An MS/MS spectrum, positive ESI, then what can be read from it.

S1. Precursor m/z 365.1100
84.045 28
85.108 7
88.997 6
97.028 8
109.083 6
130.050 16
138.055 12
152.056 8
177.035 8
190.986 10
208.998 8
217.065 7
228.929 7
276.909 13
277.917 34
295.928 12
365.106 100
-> Fragments with one fitting formula: 138.055 C7H8NO2+, 130.050 C5H8NO3+, 97.028 C5H5O2+, 84.045 C4H6NO+. Possible markers: 84.045 (glutamate or glutamine fragment). Retention time: 0.3 min.

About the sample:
Species: Mus musculus
Instrument: Q Exactive
Preparation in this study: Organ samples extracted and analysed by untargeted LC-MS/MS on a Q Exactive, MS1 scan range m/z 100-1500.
Sex: female
Material: lung
Dataset: ABX 3D Mouse Plates 22-28
